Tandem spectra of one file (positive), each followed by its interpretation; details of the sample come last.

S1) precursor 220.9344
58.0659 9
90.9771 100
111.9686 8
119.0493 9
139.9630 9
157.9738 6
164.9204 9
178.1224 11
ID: Reads as inorganic or metal-containing ion. Observed at 3.7 min.

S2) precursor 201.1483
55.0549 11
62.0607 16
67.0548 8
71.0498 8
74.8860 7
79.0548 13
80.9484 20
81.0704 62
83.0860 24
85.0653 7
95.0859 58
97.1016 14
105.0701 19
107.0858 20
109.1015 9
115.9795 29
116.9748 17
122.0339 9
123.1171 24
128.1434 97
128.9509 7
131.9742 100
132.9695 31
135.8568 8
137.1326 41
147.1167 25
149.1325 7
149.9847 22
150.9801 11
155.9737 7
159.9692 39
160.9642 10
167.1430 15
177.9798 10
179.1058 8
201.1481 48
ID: C11H21O3+; most likely C11H20O3 as [M+H]+. No structure assigned. Some main peaks are unassigned, so the spectrum may be mixed. Observed at 3.8 min.

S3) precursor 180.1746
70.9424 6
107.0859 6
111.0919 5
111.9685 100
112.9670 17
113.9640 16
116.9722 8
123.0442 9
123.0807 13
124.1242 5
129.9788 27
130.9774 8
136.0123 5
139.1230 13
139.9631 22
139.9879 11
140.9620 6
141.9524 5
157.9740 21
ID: The ion is C12H22N+. This scan alone may not settle the call. Some main peaks are unassigned, so the spectrum may be mixed. Observed at 3.8 min.

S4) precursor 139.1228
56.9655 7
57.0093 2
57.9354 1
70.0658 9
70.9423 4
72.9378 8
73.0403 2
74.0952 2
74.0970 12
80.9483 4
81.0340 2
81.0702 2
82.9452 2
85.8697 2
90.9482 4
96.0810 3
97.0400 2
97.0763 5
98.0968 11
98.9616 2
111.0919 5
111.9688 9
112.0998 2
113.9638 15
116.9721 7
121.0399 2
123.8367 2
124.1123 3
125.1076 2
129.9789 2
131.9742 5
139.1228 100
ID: Tentative composition C8H15N2+. This spectrum alone may not be enough to confirm it. Observed at 3.8 min.

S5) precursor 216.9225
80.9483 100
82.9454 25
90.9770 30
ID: Likely salt cluster ion: C2O2ClF3Na3+. Observed at 3.7 min.

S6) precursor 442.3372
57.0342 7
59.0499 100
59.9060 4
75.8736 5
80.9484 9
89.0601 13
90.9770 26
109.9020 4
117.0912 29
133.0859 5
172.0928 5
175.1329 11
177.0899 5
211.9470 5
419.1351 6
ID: Tentatively PPG (7), CC(O)COC(C)COC(C)COC(C)COC(C)COC(C)COC(C)CO (C21H44O8, [M+NH4]+). Class: Organooxygen compounds. Observed at 3.7 min.
Peaks:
  175.1329 C9H19O3+
  133.0859 C6H13O3+
  117.0912 C6H13O2+
  89.0601 C4H9O2+
  59.0499 C3H7O+
  57.0342 C3H5O+
Candidates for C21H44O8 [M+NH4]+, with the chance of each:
  PPG (7), CC(O)COC(C)COC(C)COC(C)COC(C)COC(C)COC(C)CO: 0.65
  CC(O)COCC(C)OCC(C)OCC(C)OCC(C)OCC(C)OCC(C)O: 0.06
  other: 0.29

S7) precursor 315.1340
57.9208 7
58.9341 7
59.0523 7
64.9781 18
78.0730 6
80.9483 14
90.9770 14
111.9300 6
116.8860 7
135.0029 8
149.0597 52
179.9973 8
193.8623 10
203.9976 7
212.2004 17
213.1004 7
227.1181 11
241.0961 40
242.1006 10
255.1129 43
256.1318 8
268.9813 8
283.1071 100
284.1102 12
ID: Tentative composition C17H19N2O4+. Observed at 3.7 min.
Peaks:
  283.1071 C16H15N2O3+ loss of CH4O
  255.1129 C15H15N2O2+ loss of C2H4O2
  227.1181 C14H15N2O+ loss of C3H4O3
  149.0597 C9H9O2+ loss of C8H10N2O2
Candidates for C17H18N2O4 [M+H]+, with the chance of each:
  DMCM, CCc1c(C(=O)OC)ncc2[nH]c3cc(OC)c(OC)cc3c12: 0.13
  other: 0.87

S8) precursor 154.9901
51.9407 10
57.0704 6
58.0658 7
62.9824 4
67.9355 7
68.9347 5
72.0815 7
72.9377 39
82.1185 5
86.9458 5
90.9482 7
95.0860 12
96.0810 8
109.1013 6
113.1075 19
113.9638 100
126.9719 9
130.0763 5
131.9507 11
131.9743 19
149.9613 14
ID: Reads as inorganic or metal-containing ion. Observed at 3.7 min.

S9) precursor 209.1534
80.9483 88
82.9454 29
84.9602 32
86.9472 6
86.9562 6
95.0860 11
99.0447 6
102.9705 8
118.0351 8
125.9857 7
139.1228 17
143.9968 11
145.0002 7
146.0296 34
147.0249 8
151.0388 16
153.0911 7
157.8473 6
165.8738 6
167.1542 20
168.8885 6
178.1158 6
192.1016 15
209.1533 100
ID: The ion is C13H21O2+. This scan alone may not settle the call. Some main peaks are unassigned, so the spectrum may be mixed. Observed at 3.7 min.

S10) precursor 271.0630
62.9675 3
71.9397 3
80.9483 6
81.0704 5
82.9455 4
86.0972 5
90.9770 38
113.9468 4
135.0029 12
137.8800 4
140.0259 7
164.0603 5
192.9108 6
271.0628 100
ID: The ion is C15H12ClN2O+. This scan alone may not settle the call. Observed at 3.8 min.

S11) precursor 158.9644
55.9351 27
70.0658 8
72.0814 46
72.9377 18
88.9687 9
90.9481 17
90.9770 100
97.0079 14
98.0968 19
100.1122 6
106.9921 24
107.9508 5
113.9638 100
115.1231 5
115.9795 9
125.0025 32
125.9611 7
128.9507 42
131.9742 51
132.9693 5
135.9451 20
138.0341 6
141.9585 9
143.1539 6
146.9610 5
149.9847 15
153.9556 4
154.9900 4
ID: Reads as inorganic or metal-containing ion. Observed at 3.7 min.

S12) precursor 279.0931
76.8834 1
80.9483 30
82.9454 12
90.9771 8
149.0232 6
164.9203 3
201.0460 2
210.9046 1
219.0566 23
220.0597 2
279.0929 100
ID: The ion is C18H16OP+. This scan alone may not settle the call. Observed at 3.7 min.

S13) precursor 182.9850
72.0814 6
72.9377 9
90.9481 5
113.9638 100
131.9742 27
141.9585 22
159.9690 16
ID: Reads as inorganic or metal-containing ion. Observed at 3.8 min.

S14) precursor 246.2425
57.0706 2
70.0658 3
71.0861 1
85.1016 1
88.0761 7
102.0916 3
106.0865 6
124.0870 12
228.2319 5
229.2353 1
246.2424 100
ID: The ion is C14H32NO2+. Class: Fatty Acyls. Observed at 3.8 min.
Peaks:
  246.2424 C14H32NO2+ precursor
  228.2319 C14H30NO+ loss of H2O
  85.1016 C6H13+ loss of C8H19NO2
  71.0861 C5H11+ loss of C9H21NO2
  57.0706 C4H9+ loss of C10H23NO2

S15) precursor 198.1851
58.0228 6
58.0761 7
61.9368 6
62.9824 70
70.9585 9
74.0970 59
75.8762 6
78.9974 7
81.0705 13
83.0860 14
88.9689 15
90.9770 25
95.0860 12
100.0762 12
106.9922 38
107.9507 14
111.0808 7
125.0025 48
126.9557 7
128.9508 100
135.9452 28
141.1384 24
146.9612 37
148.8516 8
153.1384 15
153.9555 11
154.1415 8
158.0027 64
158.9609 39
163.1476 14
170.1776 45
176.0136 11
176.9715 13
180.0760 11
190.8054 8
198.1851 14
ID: The ion is C12H24NO+. This scan alone may not settle the call. Some main peaks are unassigned, so the spectrum may be mixed. Observed at 3.8 min.

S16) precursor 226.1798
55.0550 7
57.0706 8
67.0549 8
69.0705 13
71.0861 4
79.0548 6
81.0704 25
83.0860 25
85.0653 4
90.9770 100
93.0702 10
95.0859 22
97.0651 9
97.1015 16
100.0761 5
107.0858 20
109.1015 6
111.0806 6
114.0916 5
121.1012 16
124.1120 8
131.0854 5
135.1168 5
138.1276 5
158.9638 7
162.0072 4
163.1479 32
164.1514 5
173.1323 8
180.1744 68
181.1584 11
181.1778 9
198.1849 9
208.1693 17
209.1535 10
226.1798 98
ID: Tentative composition C13H24NO2+. Observed at 3.8 min.
Peaks:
  226.1798 C13H24NO2+ precursor
  209.1535 C13H21O2+ loss of NH3
  208.1693 C13H22NO+ loss of H2O
  198.1849 C12H24NO+ loss of CO
  181.1584 C12H21O+ loss of CH3NO
  180.1744 C12H22N+ loss of CH2O2
  173.1323 C13H17+ loss of 2 H2O + NH3
  163.1479 C12H19+ loss of CH5NO2
  138.1276 C9H16N+ loss of C4H8O2
  135.1168 C10H15+ loss of C3H9NO2
  131.0854 C10H11+ loss of C3H13NO2
  124.1120 C8H14N+ loss of C5H10O2
  121.1012 C9H13+ loss of C4H11NO2
  114.0916 C6H12NO+ loss of C7H12O
  111.0806 C7H11O+ loss of C6H13NO
  109.1015 C8H13+ loss of C5H11NO2
  107.0858 C8H11+ loss of C5H13NO2
  100.0761 C5H10NO+ loss of C8H14O
  97.1015 C7H13+ loss of C6H11NO2
  97.0651 C6H9O+ loss of C7H15NO
  95.0859 C7H11+ loss of C6H13NO2
  93.0702 C7H9+ loss of C6H15NO2
  85.0653 C5H9O+ loss of C8H15NO
  83.0860 C6H11+ loss of C7H13NO2
  81.0704 C6H9+ loss of C7H15NO2
  79.0548 C6H7+ loss of C7H17NO2
  71.0861 C5H11+ loss of C8H13NO2
  69.0705 C5H9+ loss of C8H15NO2
  67.0549 C5H7+ loss of C8H17NO2
  57.0706 C4H9+ loss of C9H15NO2
  55.0550 C4H7+ loss of C9H17NO2

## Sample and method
Sample origin: Homo sapiens
MS platform: Q Exactive
Material: blood plasma
Title: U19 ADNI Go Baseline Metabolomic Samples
Keywords: plasma
